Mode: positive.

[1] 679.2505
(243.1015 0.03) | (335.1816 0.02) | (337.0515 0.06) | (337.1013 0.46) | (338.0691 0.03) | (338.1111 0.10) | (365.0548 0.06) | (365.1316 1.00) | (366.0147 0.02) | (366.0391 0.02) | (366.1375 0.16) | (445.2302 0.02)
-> Best ion formula, uncertain: C35H35N8O5S+. This scan alone may not settle the call. Retention 1.5 min.
Structure candidates for C35H34N8O5S [M+H]+, most likely first: [C-]#[N+]C(=Cc1cc2c(s1)-c1ccc(N(C)CCOC(=O)NCc3ccc(COc4nc(N)nc5nc[nH]c45)cc3)cc1C2(C)C)C(=O)OC (19%) | COC(=O)C(C#N)=Cc1cc2c(s1)-c1ccc(N(C)CCOC(=O)NCc3ccc(COc4nc(N)nc5nc[nH]c45)cc3)cc1C2(C)C (9%) | other (72%)

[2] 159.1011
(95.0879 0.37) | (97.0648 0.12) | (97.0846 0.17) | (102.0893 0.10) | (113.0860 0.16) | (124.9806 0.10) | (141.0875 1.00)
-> Ion C8H15O3+, likely [M+H]+ of C8H14O3; structure open. Retention 1.5 min.

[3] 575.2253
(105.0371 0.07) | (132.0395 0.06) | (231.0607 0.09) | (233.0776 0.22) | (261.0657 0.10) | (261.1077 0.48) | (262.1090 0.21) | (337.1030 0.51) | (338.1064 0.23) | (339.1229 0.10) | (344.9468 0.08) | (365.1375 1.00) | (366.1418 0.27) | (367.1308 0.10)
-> Ion C31H36NaO9+, likely [M+Na]+ of C31H36O9; structure open. Retention 1.6 min.
Annotated peaks: 367.1308 C23H20NaO3+ | 337.1030 C18H18NaO5+ | 261.1077 C13H18NaO4+ | 233.0776 C11H14NaO4+ | 231.0607 C11H12NaO4+

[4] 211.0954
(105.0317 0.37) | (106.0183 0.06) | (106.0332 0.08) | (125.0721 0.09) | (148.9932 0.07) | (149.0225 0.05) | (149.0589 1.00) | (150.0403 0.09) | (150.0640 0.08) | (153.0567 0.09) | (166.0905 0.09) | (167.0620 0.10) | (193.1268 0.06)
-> [M+H]+ of C11H14O4; best candidate, uncertain: 2-(2-Hydroxyethoxy)ethyl benzoate, O=C(OCCOCCO)c1ccccc1. This scan alone may not settle the call. Retention 1.6 min.
Structure candidates for C11H14O4 [M+H]+, most likely first: 2-(2-Hydroxyethoxy)ethyl benzoate, O=C(OCCOCCO)c1ccccc1 (52%) | 2-(1-hydroxyethoxy)ethyl benzoate, CC(O)OCCOC(=O)c1ccccc1 (3%) | other (45%)
Annotated peaks: 149.0589 C9H9O2+ (loss of C2H6O2) | 149.0225 C8H5O3+ (loss of C3H10O)

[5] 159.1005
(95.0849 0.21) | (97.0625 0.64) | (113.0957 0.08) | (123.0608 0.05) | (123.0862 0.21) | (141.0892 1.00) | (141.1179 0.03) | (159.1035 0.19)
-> Ion formula C8H15O3+; adduct and structure open. This scan alone may not settle the call. Retention 1.6 min.

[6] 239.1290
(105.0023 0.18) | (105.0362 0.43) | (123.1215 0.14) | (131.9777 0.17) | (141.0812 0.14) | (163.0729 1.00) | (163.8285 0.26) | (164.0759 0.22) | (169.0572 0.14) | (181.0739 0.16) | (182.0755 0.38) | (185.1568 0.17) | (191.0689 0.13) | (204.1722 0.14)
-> Ion formula C13H19O4+; adduct and structure open. This scan alone may not settle the call. Some main peaks are unassigned, so the spectrum may be mixed. Retention 1.6 min.

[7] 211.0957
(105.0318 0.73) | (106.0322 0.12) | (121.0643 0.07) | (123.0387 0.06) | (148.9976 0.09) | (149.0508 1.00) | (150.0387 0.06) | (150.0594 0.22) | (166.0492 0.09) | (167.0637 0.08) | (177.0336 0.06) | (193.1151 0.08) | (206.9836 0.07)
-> Ion formula C11H15O4+; adduct and structure open. This scan alone may not settle the call. Some main peaks are unassigned, so the spectrum may be mixed. Retention 1.6 min.

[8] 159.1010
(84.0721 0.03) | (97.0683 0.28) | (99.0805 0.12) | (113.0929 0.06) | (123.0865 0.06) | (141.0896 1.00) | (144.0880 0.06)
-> Ion C8H15O3+, likely [M+H]+ of C8H14O3; structure open. This scan alone may not settle the call. Retention 1.6 min.
Annotated peaks: 141.0896 C8H13O2+ (loss of H2O) | 99.0805 C6H11O+ (loss of C2H4O2)

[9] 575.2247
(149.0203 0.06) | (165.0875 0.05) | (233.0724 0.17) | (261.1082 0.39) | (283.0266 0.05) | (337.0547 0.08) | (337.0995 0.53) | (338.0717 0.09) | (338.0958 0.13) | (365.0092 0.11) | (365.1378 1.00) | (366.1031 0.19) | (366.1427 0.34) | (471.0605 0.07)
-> Ion C31H36NaO9+, likely [M+Na]+ of C31H36O9; structure open. Retention 1.7 min.
Annotated peaks: 261.1082 C13H18NaO4+ | 165.0875 C8H14NaO2+ | 149.0203 C6H6NaO3+

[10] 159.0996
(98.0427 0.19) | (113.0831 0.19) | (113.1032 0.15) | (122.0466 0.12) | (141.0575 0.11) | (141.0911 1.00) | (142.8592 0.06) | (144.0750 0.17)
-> Ion C8H15O3+, likely [M+H]+ of C8H14O3; structure open. This scan alone may not settle the call. Retention 1.7 min.
Structure candidates for C8H14O3 [M+H]+, most likely first: 5-Oxooctanoic acid, CCCC(=O)CCCC(=O)O (20%) | 5-(hydroxymethyl)-3,3,4-trimethyloxolan-2-one, CC1C(CO)OC(=O)C1(C)C (5%) | other (75%)
Annotated peaks: 141.0911 C8H13O2+ (loss of H2O)

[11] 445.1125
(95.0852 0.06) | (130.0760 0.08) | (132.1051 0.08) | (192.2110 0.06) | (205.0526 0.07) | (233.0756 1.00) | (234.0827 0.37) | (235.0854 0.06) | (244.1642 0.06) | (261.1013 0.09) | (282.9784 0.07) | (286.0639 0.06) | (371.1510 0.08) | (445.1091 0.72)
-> Best ion formula, uncertain: C20H22NaO10+. This ion alone may not settle the call. Some main peaks are unassigned, so the spectrum may be mixed. Retention 1.8 min.

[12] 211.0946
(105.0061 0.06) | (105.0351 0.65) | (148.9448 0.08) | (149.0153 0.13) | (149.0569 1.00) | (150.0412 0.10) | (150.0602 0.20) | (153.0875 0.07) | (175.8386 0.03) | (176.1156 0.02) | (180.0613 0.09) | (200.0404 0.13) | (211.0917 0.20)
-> Ion formula C11H15O4+; adduct and structure open. This scan alone may not settle the call. Some main peaks are unassigned, so the spectrum may be mixed. Retention 1.8 min.

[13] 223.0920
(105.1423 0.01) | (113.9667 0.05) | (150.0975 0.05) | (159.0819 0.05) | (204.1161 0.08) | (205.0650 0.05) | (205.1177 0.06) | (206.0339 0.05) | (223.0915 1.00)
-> Best ion formula, uncertain: C10H16NaO4+. This scan alone may not settle the call. Retention 1.9 min.

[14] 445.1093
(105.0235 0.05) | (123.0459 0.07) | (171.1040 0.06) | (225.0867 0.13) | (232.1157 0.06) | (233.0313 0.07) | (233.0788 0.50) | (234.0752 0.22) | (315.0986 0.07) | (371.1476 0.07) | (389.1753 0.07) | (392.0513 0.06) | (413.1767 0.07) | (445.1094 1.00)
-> Tentatively Oc1ccc(C2Oc3cc(OC4OCC(O)C(O)C4O)cc(O)c3CC2O)cc1O or a related isomer (C20H22O10, [M+Na]+). This ion alone may not settle the call. Retention 1.9 min.
Annotated peaks: 445.1094 C20H22NaO10+ precursor | 233.0313 C8H9O8+ | 225.0867 C13H14NaO2+ | 123.0459 C7H7O2+

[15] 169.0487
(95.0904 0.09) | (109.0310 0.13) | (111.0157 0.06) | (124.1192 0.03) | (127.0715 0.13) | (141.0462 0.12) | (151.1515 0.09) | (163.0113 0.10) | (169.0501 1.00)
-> Ion formula C8H9O4+; adduct and structure open. This scan alone may not settle the call. Retention 1.9 min.

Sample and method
Organism: Homo sapiens
Acquired on: maXis
Run details: clinical group: deceased; material: skin swab; treatment: decomposition of donor body outdoors; method: reverse phase C18, positive ESI, maXis II; extract: 80% methanol
Title: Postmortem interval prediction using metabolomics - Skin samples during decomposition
